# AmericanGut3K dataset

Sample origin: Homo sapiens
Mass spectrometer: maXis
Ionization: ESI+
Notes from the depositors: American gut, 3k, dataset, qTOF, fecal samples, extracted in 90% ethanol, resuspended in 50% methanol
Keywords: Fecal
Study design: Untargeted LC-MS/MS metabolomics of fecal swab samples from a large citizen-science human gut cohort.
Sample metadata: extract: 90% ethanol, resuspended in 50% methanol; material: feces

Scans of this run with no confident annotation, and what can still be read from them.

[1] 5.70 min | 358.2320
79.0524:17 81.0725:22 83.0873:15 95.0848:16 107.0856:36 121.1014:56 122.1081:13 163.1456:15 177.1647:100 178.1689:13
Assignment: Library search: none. Formula: undetermined. Fragments with one fitting formula: 121.1014 C9H13+, 107.0856 C8H11+, 95.0848 C7H11+.

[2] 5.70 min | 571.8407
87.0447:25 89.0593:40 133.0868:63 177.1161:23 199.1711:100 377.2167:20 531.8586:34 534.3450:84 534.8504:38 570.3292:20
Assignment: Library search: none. Formula: undetermined. Fragments with one fitting formula: 89.0593 C4H9O2+, 87.0447 C4H7O2+. Often a marker: 89.0593 (polyethylene glycol unit); isomers are possible.

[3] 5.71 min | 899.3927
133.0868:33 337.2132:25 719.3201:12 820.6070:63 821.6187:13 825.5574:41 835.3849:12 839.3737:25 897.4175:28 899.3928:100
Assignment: Tentative composition C41H64NaO20+. This scan alone may not settle the call.

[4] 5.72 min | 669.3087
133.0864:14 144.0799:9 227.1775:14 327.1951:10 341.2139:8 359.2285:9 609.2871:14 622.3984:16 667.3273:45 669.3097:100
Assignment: Tentative composition C31H50NaO14+. This scan alone may not settle the call.

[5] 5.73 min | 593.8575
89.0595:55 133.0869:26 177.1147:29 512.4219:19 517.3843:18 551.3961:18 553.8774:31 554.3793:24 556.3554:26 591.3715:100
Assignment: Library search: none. Formula: undetermined. Fragments with one fitting formula: 89.0595 C4H9O2+. Often a marker: 89.0595 (polyethylene glycol unit); isomers are possible.

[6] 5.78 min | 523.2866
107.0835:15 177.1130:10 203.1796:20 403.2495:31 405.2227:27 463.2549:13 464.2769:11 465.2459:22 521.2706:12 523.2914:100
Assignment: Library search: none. Formula: undetermined.

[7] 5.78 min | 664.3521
171.1167:28[C13H15+] 227.1796:100[C17H23+] 287.2023:27 337.2390:28[C21H29N4+] 547.2943:25[C36H39N2O3+] 587.3066:91[C33H41N5O5+•] 607.3111:44[C36H41N5O4+•] 609.2816:38 662.4184:36 664.3557:28[C39H46N5O5+ precursor]
Assignment: Tentative composition C39H46N5O5+. This scan alone may not settle the call. Confidence 0.70.

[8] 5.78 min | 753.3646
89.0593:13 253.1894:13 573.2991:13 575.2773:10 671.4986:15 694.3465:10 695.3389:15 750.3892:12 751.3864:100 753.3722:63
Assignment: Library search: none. Formula: undetermined. Neutral losses: C6H12O6 to 573.2991. Fragments with one fitting formula: 89.0593 C4H9O2+.

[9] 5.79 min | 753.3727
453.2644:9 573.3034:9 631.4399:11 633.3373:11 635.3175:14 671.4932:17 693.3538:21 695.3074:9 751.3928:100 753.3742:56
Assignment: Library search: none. Formula: undetermined. Neutral losses: C2H4O2 to 693.3538.

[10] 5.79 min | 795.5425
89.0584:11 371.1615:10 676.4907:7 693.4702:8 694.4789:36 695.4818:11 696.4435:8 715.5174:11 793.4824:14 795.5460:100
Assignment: Tentative composition C39H80NaO14+. This ion alone may not settle the call.

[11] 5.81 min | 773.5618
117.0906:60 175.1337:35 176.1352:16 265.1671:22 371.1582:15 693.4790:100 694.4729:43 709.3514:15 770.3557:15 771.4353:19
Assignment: Tentative composition C39H81O14+. This scan alone may not settle the call.

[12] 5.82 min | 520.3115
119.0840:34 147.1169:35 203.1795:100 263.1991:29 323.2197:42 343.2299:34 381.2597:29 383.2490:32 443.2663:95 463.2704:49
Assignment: Tentative composition C25H46NO10+. This scan alone may not settle the call.

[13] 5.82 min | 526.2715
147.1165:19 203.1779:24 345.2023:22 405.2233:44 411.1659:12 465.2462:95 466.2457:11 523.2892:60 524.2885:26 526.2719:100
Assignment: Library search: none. Formula: undetermined. Fragments with one fitting formula: 147.1165 C11H15+.

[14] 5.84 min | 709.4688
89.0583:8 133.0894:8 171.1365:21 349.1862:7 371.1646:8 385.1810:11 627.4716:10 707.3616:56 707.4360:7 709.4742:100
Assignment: Tentative composition C34H70NaO13+. This ion alone may not settle the call.

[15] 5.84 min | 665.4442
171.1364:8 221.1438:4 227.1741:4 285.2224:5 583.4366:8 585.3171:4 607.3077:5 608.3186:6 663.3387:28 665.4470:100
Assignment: Tentative composition C32H66NaO12+. This ion alone may not settle the call.

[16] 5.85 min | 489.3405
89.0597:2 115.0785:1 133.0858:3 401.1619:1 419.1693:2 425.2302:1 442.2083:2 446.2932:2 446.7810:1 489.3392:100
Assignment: Tentative composition C24H50NaO8+. This ion alone may not settle the call.

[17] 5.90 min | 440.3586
89.0596:41[C4H9O2+] 133.0867:41 177.1114:27 177.1602:16 283.1743:44[C12H27O7+] 319.1880:10 379.2163:16 423.3319:100[C22H47O7+ (NH3 lost)] 424.3349:20 440.3559:19[C22H50NO7+ precursor]
Assignment: Ion C22H50NO7+, likely [M+NH4]+ of C22H46O7; structure open. Likely class: Organooxygen compounds. This scan alone may not settle the call. Confidence 0.92.
Ranked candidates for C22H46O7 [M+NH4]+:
- CCCCCCCCCCOCCOCCOCCOCCOCCOCCO: 37%
- CCCCCCCCC(C)OCCOCCOCCOCCOCCOCCO (in silico): 4%
- CCCCCC(CCC)COCCOCCOCCOCCOCCOCCO: 4%
- none of these: 55%

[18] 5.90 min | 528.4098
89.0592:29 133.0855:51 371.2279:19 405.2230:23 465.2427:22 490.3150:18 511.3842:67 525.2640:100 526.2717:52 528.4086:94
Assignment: Ion C26H58NO9+, likely [M+NH4]+ of C26H54O9; structure open.

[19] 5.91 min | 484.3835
89.0595:9[C4H9O2+] 133.0849:38 141.1653:9 177.1130:12 327.2001:18[C14H31O8+] 446.2891:8 467.3592:100[C24H51O8+ (NH3 lost)] 468.3662:18 481.2704:7 484.3861:43[C24H54NO8+ precursor]
Assignment: Tentative composition C24H54NO8+. This scan alone may not settle the call. Confidence 0.69.
Ranked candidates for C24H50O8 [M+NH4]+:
- CCCCCCCCCCOCCOCCOCCOCCOCCOCCOCCO: 24%
- none of these: 76%

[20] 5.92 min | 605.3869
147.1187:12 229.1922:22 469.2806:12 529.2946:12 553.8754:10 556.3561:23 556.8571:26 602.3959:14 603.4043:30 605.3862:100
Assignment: The ion is C29H58NaO11+. This ion alone may not settle the call.

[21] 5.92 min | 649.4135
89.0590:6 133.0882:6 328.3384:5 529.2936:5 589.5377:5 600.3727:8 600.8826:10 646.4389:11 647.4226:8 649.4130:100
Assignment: The ion is C31H62NaO12+. This ion alone may not settle the call.

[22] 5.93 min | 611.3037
133.0860:8 159.1170:5[C12H15+] 229.1940:8[C17H25+] 431.2397:11[C23H36NaO6+] 491.2639:14[C27H39O8+] 549.2992:8[C28H46NaO9+ (CH2O3 lost)] 551.2803:32[C27H44NaO10+ (C2H4O2 lost)] 552.2830:6 609.3279:37 611.3035:100[C29H48NaO12+ precursor]
Assignment: Tentative composition C29H48NaO12+. This scan alone may not settle the call. Confidence 0.81.

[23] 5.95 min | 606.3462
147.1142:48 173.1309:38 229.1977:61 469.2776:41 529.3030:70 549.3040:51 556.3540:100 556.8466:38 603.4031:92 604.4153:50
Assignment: Tentative composition C29H52NO12+. This scan alone may not settle the call.

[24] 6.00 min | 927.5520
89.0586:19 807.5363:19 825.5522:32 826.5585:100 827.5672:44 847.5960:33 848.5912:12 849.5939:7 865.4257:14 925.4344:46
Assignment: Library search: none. Formula: undetermined. Neutral losses: SO3 to 847.5960. Fragments with one fitting formula: 89.0586 C4H9O2+. Often a marker: 89.0586 (polyethylene glycol unit); isomers are possible.

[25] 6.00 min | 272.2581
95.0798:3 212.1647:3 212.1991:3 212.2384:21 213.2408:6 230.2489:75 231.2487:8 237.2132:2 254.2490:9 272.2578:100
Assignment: The ion is C16H34NO2+. This scan alone may not settle the call.

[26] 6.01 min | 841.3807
279.2112:19[C21H27+] 339.2332:14 721.3391:19 759.5340:16 779.3675:20 779.4081:16 781.3603:35[C39H50N8NaO8+ (C2H4O2 lost)] 782.3565:21[C40H51N6NaO9+•] 839.4365:89 841.3800:100[C41H54N8NaO10+ precursor]
Assignment: Tentative composition C41H54N8NaO10+. This scan alone may not settle the call. Confidence 0.71.

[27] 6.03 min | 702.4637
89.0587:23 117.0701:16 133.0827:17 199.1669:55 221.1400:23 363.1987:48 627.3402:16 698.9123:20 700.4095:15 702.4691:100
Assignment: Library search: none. Formula: undetermined. Fragments with one fitting formula: 117.0701 C9H9+, 89.0587 C4H9O2+. Often a marker: 89.0587 (polyethylene glycol unit); isomers are possible.

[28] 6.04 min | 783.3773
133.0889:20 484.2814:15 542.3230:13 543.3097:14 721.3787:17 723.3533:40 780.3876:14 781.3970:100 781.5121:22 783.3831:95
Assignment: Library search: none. Formula: undetermined. Neutral losses: C2H4O2 to 723.3533.

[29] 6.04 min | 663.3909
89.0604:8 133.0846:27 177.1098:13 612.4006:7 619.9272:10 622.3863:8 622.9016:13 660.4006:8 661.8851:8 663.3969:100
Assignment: Tentative composition C33H59O13+. This scan alone may not settle the call.

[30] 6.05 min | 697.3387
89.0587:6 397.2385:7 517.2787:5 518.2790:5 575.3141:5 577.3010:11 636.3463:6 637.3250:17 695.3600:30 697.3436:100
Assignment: Tentative composition C33H54NaO14+. This scan alone may not settle the call.

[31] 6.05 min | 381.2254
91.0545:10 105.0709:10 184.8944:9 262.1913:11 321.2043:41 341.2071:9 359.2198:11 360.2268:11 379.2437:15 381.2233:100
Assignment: Tentative composition C19H34NaO6+. This scan alone may not settle the call.

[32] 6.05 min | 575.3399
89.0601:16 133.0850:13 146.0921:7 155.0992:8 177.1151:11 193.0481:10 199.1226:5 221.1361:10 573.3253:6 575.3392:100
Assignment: Tentative composition C29H51O11+. This scan alone may not settle the call.

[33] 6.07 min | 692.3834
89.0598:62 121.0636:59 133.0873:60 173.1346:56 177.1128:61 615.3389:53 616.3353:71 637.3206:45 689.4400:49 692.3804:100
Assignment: Tentative composition C33H58NO14+. This scan alone may not settle the call.

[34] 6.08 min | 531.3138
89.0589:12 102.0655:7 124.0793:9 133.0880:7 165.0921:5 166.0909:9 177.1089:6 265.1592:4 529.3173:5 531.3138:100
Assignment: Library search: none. Formula: undetermined. Fragments with one fitting formula: 102.0655 C3H8N3O+, 89.0589 C4H9O2+. Often a marker: 89.0589 (polyethylene glycol unit); isomers are possible.
